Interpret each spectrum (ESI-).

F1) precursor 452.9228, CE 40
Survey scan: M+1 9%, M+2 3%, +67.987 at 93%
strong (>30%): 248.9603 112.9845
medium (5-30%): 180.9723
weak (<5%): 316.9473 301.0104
Likely inorganic or metal-containing ion. Retention time: 649 s.

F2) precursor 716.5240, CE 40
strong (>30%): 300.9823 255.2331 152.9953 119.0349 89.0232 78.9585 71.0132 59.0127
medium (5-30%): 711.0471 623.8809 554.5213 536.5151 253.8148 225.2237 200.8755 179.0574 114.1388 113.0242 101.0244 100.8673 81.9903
Best ion formula, uncertain: C39H75NO8P-. The spectrum may be mixed. Retention time: 648 s.
Peak formulas, by exact mass: 536.5151 C38H66N- loss of CH9O8P | 179.0574 C9H9NO3-• | 152.9953 C3H6O5P- | 119.0349 C4H7O4- | 113.0242 C5H5O3- | 101.0244 C4H5O3- | 89.0232 C3H5O3- | 78.9585 O3P- | 71.0132 C3H3O2- | 59.0127 C2H3O2-

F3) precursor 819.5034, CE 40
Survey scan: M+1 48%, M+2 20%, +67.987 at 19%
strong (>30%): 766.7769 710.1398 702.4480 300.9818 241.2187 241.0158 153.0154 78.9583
Best ion formula, uncertain: C42H76O13P-. Retention time: 644 s.

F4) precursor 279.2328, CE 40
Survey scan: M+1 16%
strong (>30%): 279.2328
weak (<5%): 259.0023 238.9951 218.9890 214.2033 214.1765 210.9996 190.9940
The ion is C18H31O2-. May be an in-source fragment. Retention time: 647 s.

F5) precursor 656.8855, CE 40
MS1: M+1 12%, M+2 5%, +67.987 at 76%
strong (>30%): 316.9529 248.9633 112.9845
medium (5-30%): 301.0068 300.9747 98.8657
Likely inorganic or metal-containing ion. Retention time: 647 s.

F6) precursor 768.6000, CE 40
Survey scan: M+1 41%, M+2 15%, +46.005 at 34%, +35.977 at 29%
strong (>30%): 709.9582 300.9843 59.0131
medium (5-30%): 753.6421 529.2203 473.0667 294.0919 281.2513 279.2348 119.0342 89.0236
Best ion formula, uncertain: C44H82NO9-. Retention time: 644 s.

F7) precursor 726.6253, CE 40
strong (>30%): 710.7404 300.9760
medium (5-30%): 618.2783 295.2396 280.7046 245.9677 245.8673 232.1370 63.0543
Best ion formula, uncertain: C43H84NO7-. Another ion of the same compound would help confirm this. Some main peaks are unassigned, so the spectrum may be mixed. The spectrum may be mixed. Retention time: 645 s.

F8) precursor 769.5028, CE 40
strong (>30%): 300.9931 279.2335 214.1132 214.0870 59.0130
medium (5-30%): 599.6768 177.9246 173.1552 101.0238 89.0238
Best ion formula, uncertain: C42H74O10P-. The spectrum may be mixed. Retention time: 647 s.

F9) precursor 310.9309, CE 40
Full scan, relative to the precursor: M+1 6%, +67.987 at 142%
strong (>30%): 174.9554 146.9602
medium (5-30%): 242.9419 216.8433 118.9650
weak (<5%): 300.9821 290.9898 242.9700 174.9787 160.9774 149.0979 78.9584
Likely inorganic or metal-containing ion. Retention time: 647 s.

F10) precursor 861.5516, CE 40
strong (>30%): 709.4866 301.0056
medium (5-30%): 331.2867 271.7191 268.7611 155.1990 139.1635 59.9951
Best ion formula, uncertain: C45H82O13P-. A better scan would help confirm this. The spectrum may be mixed. Retention time: 649 s.

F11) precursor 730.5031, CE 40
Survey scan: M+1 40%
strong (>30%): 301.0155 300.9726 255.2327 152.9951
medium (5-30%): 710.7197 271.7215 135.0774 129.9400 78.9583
Best ion formula, uncertain: C39H73NO9P-. Retention time: 644 s.

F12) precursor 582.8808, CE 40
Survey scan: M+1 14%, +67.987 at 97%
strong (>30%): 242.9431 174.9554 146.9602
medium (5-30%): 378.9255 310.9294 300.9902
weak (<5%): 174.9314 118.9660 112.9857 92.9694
Likely inorganic or metal-containing ion. Retention time: 648 s.

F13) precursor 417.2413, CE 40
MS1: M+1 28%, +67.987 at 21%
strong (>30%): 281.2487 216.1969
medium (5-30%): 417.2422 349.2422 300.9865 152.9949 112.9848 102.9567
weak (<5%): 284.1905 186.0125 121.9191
Best ion formula, uncertain: C21H38O6P-. A better scan would help confirm this. Retention time: 646 s.

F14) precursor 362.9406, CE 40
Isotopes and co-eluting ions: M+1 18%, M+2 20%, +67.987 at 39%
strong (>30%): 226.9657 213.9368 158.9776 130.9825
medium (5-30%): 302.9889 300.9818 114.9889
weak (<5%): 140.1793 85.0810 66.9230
Likely inorganic or metal-containing ion. Retention time: 649 s.

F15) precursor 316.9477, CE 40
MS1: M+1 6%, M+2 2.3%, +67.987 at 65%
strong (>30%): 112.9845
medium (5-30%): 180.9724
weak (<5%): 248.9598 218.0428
Likely salt cluster ion: C5HO6F6Na2-. Retention time: 648 s.

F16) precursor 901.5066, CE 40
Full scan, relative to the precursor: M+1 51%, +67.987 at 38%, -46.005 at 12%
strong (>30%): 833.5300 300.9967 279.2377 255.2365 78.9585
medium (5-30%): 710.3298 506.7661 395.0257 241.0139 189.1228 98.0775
Best ion formula, uncertain: C44H79NaO15P-. Another ion of the same compound would help confirm this. Retention time: 648 s.

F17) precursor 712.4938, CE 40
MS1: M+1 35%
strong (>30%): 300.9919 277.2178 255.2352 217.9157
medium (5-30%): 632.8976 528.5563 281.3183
Best ion formula, uncertain: C39H71NO8P-. Retention time: 644 s.

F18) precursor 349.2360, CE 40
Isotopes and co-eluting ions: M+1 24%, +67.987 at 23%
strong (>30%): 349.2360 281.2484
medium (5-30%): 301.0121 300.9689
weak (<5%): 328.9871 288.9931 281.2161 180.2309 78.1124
Best ion formula, uncertain: C21H33O4-. Retention time: 644 s.

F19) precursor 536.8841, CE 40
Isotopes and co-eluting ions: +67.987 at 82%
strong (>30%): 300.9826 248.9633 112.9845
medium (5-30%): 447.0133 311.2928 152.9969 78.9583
Likely inorganic or metal-containing ion. Retention time: 645 s.

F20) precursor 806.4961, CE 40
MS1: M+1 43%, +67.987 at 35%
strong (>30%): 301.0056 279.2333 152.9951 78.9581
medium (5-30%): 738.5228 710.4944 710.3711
The ion is C42H74NNaO10P-. Another ion of the same compound would help confirm this. Retention time: 648 s.

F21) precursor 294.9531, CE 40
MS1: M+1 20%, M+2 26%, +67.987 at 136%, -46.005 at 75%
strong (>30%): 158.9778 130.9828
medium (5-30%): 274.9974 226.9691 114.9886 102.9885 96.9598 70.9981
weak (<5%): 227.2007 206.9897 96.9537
Likely inorganic or metal-containing ion. Retention time: 646 s.

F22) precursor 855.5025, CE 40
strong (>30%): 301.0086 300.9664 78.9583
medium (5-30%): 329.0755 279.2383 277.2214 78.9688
A weak lead: PI 34:2, C43H79O13P, [M+Na-2H]-. Another ion of the same compound would help confirm this. The spectrum may be mixed. Retention time: 649 s.
Peak formulas, by exact mass: 329.0755 C12H19NaO7P- | 301.0086 C9H11NaO8P- | 78.9583 O3P-

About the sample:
Organism: Triticum aestivum
Acquired on: Thermo Q Exactive HF-X Orbitrap
Extract: 80% methanol
Method: negative polarity, C18
Strain: Zhoumai 22
Material: grain
Run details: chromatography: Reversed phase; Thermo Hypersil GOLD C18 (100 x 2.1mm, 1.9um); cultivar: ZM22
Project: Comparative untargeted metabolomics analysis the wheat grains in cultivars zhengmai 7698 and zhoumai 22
